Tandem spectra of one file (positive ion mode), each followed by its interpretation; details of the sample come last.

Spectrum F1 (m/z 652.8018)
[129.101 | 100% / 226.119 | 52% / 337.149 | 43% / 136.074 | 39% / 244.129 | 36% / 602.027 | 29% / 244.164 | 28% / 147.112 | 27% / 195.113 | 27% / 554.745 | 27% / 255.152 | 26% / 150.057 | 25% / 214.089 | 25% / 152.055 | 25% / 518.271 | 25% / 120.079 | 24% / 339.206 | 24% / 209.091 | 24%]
By mass alone: 147.112 C6H15N2O2+. RT 3.3 min.

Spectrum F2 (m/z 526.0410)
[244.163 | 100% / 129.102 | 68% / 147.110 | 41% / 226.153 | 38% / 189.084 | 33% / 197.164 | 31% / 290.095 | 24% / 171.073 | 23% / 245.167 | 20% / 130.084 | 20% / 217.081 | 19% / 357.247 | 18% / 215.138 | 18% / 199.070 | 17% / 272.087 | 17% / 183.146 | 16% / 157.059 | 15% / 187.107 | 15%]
Not annotated. RT 3.3 min.

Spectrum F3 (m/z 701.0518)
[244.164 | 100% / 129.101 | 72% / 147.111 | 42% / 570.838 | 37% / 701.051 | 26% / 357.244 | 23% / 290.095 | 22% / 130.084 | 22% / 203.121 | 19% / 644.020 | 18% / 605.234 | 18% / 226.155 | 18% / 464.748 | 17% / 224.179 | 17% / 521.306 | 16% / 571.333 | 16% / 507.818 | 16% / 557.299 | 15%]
By mass alone: 147.111 C6H15N2O2+. RT 3.4 min.

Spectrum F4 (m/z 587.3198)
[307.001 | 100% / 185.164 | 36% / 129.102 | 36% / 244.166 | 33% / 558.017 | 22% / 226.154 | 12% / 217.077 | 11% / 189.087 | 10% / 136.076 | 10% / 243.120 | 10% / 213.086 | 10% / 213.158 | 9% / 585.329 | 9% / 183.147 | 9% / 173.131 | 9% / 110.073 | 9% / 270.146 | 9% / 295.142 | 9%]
By mass alone: 136.076 C8H10NO+. RT 3.5 min.

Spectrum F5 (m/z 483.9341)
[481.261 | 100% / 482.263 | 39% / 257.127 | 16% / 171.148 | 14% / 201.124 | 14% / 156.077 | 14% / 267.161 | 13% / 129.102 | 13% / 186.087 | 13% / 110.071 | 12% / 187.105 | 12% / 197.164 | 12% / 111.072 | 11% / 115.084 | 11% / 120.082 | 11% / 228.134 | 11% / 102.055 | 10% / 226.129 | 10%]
By mass alone: 102.055 C4H8NO2+. RT 3.5 min.

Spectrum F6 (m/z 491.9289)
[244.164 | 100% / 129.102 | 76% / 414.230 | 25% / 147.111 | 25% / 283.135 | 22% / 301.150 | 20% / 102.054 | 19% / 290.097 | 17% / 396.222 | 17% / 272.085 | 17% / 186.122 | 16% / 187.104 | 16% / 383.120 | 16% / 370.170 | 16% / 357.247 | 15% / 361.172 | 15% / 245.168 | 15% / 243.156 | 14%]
By mass alone: 102.054 C4H8NO2+. RT 3.5 min.

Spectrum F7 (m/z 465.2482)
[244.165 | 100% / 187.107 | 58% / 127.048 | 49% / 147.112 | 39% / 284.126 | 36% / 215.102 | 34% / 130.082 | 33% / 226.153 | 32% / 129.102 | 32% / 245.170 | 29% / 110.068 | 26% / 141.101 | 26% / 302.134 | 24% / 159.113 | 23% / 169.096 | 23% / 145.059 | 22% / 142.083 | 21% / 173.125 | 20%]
By mass alone: 145.059 C5H9N2O3+. RT 3.5 min.

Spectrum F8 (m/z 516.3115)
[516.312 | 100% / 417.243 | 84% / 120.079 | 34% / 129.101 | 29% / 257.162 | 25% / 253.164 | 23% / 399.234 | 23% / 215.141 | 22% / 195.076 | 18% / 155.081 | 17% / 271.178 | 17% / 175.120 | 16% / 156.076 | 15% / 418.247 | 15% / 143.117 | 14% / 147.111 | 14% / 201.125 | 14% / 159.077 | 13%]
Ion C22H42N7O7+, likely [M+H]+ of C22H41N7O7; structure open. This scan alone may not settle the call. RT 3.5 min.
Peak formulas, by exact mass: 143.117 C7H15N2O+; 155.081 C7H11N2O2+; 156.076 C6H10N3O2+; 195.076 C9H11N2O3+; 271.178 C17H23N2O+; 417.243 C17H33N6O6+ (C5H9NO lost); 516.312 C22H42N7O7+ precursor

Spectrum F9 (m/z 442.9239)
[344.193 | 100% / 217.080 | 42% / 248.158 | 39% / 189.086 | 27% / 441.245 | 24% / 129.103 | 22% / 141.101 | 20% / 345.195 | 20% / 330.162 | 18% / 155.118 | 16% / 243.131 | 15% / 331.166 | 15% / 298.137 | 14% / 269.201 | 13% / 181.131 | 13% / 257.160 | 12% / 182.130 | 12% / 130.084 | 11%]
No confident match or formula. RT 3.5 min.

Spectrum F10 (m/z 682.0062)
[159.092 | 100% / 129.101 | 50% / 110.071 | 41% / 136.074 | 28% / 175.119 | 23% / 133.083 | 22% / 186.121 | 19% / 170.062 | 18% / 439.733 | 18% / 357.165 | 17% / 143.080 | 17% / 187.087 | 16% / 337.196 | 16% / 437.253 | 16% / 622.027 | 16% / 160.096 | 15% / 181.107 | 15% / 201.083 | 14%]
Not annotated. RT 3.7 min.

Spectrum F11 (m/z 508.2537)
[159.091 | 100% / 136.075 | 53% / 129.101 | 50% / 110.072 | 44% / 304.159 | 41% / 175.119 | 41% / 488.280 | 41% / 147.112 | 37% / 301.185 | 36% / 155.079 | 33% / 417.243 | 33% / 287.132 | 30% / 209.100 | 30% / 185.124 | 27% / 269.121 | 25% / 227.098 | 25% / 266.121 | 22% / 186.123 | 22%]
No confident match or formula. RT 3.7 min.

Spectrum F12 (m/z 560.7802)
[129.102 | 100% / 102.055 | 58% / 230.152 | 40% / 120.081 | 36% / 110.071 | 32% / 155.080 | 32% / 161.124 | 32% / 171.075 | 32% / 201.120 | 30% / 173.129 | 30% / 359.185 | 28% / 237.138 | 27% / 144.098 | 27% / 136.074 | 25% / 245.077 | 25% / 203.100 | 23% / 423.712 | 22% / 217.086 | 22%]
By mass alone: 102.055 C4H8NO2+. RT 3.7 min.

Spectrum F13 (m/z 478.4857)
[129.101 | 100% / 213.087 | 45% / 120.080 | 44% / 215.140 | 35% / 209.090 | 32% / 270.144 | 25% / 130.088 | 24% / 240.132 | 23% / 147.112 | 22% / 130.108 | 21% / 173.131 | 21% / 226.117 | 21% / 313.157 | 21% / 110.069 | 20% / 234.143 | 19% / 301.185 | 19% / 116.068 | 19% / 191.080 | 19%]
No confident match or formula. RT 3.7 min.

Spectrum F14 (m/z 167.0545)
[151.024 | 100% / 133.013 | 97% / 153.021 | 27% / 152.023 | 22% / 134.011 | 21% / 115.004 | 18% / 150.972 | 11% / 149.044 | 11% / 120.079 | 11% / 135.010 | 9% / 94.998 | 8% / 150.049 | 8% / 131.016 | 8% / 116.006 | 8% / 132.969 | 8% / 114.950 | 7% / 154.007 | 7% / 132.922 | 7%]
Candidate ion formulas, none certain: C6H7N4O2+ (31% of fragment height). Losses from the precursor: H2O to 149.044. RT 3.7 min.

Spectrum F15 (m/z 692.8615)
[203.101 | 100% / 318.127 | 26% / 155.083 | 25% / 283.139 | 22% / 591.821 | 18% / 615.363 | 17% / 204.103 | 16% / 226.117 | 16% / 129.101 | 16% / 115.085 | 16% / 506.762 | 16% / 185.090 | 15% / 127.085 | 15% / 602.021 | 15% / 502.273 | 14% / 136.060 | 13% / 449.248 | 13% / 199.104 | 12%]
By mass alone: 115.085 C5H11N2O+. RT 3.7 min.

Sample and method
Organism: Homo sapiens
MS platform: maXis
Material: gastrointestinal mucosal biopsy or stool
Method: aqueous extract, maXis
Study: Human dataset
